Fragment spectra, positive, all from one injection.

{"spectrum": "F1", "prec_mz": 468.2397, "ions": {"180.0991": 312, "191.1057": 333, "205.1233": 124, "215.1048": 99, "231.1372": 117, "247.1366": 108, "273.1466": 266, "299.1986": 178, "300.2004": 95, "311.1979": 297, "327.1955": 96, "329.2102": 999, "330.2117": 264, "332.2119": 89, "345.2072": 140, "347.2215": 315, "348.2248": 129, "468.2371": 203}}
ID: No confident formula. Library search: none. RT = 5.5 min

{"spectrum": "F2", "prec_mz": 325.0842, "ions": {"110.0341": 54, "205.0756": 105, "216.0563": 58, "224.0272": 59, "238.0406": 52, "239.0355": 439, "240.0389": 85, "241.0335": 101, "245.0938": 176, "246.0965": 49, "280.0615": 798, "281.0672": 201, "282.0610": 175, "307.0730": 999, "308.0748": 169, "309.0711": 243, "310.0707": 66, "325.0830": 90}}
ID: [M+H]+ of C17H13ClN4O; a weak lead is 4-Hydroxyalprazolam, Cc1nnc2n1-c1ccc(Cl)cc1C(c1ccccc1)=NC2O or something close to it. RT = 5.7 min.
Candidates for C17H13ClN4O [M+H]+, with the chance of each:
- 4-Hydroxyalprazolam, Cc1nnc2n1-c1ccc(Cl)cc1C(c1ccccc1)=NC2O 28%
- alpha-Hydroxyalprazolam, OCc1nnc2n1-c1ccc(Cl)cc1C(c1ccccc1)=NC2 4%
- Cc1nnc2n1-c1ccccc1C(c1ccccc1Cl)=NC2O (in silico) 4%
- not listed 64%
Peaks:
- 110.0341 = C4H4N3O+
- 205.0756 = C14H9N2+
- 238.0406 = C15H9ClN+ (C2H5N3O lost)
- 239.0355 = C14H8ClN2+ (C3H6N2O lost)
- 245.0938 = C16H11N3+•
- 280.0615 = C16H11ClN3+ (CH3NO lost)
- 307.0730 = C17H12ClN4+ (H2O lost)
- 325.0830 = C17H14ClN4O+ (precursor)

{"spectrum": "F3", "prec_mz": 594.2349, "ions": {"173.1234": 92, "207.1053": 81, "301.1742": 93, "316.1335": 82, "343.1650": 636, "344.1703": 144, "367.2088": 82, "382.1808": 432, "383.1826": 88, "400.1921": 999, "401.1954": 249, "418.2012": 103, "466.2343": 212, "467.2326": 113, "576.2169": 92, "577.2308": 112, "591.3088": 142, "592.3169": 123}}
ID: Mass differences fit C6H8O6 to 418.2012. No confident formula. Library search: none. RT = 5.7 min

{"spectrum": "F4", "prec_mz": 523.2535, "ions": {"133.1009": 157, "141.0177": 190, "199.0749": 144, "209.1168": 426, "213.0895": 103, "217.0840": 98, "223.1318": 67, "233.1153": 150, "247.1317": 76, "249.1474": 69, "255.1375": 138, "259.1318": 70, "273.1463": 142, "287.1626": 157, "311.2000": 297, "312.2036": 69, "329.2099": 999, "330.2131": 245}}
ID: Ion formula probably C27H39O10+. RT = 5.7 min.
Peaks:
- 133.1009 = C10H13+
- 141.0177 = C6H5O4+
- 199.0749 = C13H11O2+
- 209.1168 = C12H17O3+
- 213.0895 = C14H13O2+
- 217.0840 = C13H13O3+
- 223.1318 = C13H19O3+
- 233.1153 = C14H17O3+
- 247.1317 = C15H19O3+
- 249.1474 = C15H21O3+
- 255.1375 = C17H19O2+
- 259.1318 = C16H19O3+
- 273.1463 = C17H21O3+
- 287.1626 = C18H23O3+
- 311.2000 = C21H27O2+
- 329.2099 = C21H29O3+

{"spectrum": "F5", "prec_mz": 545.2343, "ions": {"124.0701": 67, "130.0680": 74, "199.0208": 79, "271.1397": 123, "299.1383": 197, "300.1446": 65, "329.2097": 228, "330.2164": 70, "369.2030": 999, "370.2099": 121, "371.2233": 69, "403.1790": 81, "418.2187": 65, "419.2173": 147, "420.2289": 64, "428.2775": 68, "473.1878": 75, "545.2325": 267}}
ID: Ion formula probably C27H38NaO10+. RT = 5.7 min.
Peaks:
- 199.0208 = C6H8NaO6+
- 329.2097 = C21H29O3+
- 369.2030 = C21H30NaO4+
- 370.2099 = C21H31NaO4+•
- 419.2173 = C25H32NaO4+
- 545.2325 = C27H38NaO10+ (precursor)

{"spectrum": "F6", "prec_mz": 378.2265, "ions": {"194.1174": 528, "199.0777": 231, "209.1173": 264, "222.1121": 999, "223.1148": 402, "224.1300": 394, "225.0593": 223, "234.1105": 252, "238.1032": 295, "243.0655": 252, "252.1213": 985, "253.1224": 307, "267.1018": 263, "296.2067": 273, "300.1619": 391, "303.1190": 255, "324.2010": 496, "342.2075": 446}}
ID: Ion formula probably C21H32NO5+. Some main peaks are unassigned, so the spectrum may be mixed. RT = 5.8 min

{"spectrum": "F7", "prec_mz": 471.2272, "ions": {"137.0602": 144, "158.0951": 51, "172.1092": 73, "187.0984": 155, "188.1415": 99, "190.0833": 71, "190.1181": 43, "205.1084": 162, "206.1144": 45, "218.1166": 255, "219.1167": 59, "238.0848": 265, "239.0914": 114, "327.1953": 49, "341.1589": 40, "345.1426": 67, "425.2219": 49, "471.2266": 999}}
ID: Ion formula probably C29H31N2O4+. RT = 5.8 min.
Peaks:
- 137.0602 = C8H9O2+
- 158.0951 = C11H12N+
- 187.0984 = C12H13NO+•
- 205.1084 = C12H15NO2+•
- 218.1166 = C13H16NO2+
- 219.1167 = C17H15+
- 238.0848 = C15H12NO2+
- 327.1953 = C21H27O3+
- 341.1589 = C20H23NO4+•
- 425.2219 = C28H29N2O2+ (CH2O2 lost)
- 471.2266 = C29H31N2O4+ (precursor)

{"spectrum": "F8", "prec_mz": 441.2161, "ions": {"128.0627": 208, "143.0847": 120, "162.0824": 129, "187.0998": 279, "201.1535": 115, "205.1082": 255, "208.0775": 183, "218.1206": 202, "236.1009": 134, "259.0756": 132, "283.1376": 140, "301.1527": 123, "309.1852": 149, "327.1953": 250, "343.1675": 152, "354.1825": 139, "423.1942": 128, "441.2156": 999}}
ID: Ion formula probably C28H29N2O3+. A better scan would help confirm this. RT = 5.8 min

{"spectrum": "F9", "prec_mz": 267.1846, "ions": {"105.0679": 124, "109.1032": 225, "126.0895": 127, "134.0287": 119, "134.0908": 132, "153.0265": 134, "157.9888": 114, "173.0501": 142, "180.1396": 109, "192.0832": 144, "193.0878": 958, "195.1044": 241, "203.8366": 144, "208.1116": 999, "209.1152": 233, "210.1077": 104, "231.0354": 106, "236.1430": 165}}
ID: Tentatively desipramine, CNCCCN1c2ccccc2CCc2ccccc21 (C18H22N2, [M+H]+). Some main peaks are unassigned, so the spectrum may be mixed. RT = 5.8 min

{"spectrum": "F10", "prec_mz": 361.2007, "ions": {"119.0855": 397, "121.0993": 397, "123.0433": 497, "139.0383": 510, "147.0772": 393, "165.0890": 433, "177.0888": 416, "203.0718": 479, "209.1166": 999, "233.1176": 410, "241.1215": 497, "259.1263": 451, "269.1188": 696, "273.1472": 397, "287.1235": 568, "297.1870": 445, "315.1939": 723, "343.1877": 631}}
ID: The ion is C21H29O5+. RT = 5.9 min

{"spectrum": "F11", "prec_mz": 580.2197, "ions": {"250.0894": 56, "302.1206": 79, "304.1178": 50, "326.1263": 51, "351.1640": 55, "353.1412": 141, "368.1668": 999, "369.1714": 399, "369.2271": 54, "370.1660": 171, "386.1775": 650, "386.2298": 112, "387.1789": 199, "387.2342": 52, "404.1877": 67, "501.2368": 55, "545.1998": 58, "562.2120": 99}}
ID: Candidate ion formulas, none certain: C28H38NO10S+ (score 0.10, explains 97%). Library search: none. RT = 5.9 min

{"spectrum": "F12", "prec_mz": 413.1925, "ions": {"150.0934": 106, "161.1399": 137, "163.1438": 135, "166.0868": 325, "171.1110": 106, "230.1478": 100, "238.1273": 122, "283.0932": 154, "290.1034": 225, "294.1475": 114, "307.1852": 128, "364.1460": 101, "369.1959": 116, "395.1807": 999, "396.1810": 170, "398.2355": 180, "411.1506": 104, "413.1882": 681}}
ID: Mass differences fit H2O to 395.1807. Fragments with one fitting formula: 161.1399 C6H17N4O+. No confident formula. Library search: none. RT = 6.0 min

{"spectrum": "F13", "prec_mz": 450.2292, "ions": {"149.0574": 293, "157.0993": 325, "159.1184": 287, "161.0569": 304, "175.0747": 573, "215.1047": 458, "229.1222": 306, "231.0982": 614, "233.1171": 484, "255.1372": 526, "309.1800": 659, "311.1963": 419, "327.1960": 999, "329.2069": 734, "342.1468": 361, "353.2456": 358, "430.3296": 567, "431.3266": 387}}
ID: Ion formula probably C24H36NO5S+. A better scan would help confirm this. RT = 6.0 min

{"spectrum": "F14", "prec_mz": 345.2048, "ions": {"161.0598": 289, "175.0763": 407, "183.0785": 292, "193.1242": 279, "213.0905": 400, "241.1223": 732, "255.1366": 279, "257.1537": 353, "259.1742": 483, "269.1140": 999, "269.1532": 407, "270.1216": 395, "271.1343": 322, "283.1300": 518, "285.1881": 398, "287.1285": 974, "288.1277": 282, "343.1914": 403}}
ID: Ion formula probably C21H29O4+. Some main peaks are unassigned, so the spectrum may be mixed. RT = 6.1 min

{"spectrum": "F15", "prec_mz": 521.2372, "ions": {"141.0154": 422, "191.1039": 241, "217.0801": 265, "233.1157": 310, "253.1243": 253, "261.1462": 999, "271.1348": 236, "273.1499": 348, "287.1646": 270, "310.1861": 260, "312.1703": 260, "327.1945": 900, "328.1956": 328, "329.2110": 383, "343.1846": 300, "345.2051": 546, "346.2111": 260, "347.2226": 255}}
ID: Mass differences fit C6H8O6 to 345.2051. No confident formula. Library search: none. RT = 6.1 min

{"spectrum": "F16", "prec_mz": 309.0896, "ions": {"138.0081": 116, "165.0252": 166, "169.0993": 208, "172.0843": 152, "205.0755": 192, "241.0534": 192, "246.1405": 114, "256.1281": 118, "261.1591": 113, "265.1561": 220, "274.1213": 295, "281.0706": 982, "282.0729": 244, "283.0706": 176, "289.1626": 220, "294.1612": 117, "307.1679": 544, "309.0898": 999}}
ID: Tentatively alprazolam, Cc1nnc2n1-c1ccc(Cl)cc1C(c1ccccc1)=NC2 (C17H13ClN4, [M+H]+). RT = 6.1 min

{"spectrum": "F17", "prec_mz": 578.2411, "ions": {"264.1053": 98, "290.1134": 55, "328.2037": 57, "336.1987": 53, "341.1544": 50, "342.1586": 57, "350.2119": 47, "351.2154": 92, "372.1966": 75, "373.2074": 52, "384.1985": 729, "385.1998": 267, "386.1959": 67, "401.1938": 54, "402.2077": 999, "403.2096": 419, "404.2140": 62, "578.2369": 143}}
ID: Mass differences fit C6H8O6 to 402.2077. Candidate ion formulas, none certain: C29H40NO9S+ (score 0.21, explains 100%). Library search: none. RT = 6.2 min

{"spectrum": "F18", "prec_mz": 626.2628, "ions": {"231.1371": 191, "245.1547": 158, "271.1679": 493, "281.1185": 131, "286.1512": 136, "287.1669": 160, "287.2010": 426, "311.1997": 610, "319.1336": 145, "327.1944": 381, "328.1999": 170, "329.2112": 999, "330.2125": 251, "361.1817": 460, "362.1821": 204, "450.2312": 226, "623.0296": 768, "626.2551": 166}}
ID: Mass differences fit C6H8O6 to 450.2312. No confident formula. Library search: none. RT = 6.2 min

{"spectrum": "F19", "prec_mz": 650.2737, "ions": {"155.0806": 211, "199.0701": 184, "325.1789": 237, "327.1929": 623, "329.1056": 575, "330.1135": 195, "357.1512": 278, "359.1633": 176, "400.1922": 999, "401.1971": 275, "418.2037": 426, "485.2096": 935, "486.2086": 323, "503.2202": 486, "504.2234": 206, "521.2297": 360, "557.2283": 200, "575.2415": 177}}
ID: Mass differences fit C2H5NO2 to 575.2415, C5H7NO3 to 521.2297. No confident formula. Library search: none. RT = 6.3 min

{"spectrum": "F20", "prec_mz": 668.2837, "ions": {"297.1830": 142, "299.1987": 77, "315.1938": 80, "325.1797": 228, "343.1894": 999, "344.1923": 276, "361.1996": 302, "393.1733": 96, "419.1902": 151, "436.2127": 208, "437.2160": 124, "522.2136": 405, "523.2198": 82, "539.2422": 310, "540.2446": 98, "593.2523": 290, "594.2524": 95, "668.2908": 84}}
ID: Mass differences fit C2H5NO2 to 593.2523, C5H7NO3 to 539.2422. No confident formula. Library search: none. RT = 6.3 min

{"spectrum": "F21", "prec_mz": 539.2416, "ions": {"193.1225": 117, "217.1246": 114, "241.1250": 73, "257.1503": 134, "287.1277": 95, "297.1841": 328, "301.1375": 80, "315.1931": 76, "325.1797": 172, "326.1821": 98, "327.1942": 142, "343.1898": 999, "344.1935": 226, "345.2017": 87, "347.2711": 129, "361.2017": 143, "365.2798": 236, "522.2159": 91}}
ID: Ion formula probably C26H39N2O8S+. RT = 6.4 min.
Peaks:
- 193.1225 = C12H17O2+
- 217.1246 = C11H21O2S+
- 241.1250 = C13H21O2S+
- 257.1503 = C12H21N2O4+
- 315.1931 = C20H27O3+
- 345.2017 = C16H29N2O6+
- 522.2159 = C26H36NO8S+ (NH3 lost)

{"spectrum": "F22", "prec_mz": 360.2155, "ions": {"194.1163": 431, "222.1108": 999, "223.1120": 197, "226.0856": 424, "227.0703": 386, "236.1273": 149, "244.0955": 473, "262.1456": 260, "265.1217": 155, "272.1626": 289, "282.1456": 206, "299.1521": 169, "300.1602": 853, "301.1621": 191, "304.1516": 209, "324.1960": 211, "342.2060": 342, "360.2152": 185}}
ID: Ion formula probably C21H30NO4+. A better scan would help confirm this. RT = 6.4 min.
Peaks:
- 194.1163 = C11H16NO2+
- 222.1108 = C12H16NO3+
- 236.1273 = C13H18NO3+
- 244.0955 = C14H14NO3+
- 265.1217 = C18H17O2+ (C3H13NO2 lost)
- 272.1626 = C17H22NO2+ (C4H8O2 lost)
- 299.1521 = C18H21NO3+•
- 300.1602 = C18H22NO3+ (C3H8O lost)
- 304.1516 = C17H22NO4+ (C4H8 lost)
- 324.1960 = C21H26NO2+ (2 H2O lost)
- 342.2060 = C21H28NO3+ (H2O lost)
- 360.2152 = C21H30NO4+ (precursor)

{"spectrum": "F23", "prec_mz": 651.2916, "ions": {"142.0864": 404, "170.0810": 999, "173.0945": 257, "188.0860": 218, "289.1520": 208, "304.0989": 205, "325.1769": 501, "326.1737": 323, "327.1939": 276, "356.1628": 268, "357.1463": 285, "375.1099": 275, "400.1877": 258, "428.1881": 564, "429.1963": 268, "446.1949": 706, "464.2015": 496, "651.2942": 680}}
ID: Fragments with one fitting formula: 170.0810 C8H12NO3+, 142.0864 C7H12NO2+. Candidate ion formulas, none certain: C35H43N2O10+ (score 0.19, explains 96%). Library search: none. RT = 6.5 min

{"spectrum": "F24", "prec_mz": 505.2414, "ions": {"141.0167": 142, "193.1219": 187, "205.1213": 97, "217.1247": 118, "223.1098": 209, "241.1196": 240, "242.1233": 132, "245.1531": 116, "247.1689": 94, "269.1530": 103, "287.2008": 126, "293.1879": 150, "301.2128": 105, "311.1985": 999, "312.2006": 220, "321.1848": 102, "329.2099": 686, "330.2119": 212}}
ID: Ion formula probably C27H37O9+. RT = 6.5 min.
Peaks:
- 193.1219 = C12H17O2+
- 205.1213 = C13H17O2+
- 223.1098 = C16H15O+
- 245.1531 = C16H21O2+
- 247.1689 = C16H23O2+
- 269.1530 = C18H21O2+
- 287.2008 = C19H27O2+
- 293.1879 = C21H25O+
- 311.1985 = C21H27O2+
- 321.1848 = C22H25O2+
- 329.2099 = C21H29O3+

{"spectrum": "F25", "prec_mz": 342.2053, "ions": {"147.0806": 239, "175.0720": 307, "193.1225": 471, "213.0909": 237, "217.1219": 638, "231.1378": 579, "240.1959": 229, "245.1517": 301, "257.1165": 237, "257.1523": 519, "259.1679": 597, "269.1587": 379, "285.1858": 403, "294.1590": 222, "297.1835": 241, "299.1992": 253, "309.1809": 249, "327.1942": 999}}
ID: Ion formula probably C21H28NO3+. RT = 6.5 min

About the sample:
Listed for the study as a whole: Homo sapiens, Rattus norvegicus
Instrument: maXis
Preparation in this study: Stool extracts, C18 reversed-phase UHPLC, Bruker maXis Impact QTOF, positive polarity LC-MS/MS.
Material: stool
Method: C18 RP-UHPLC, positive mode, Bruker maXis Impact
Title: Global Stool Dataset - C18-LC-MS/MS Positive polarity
Tags: Stool
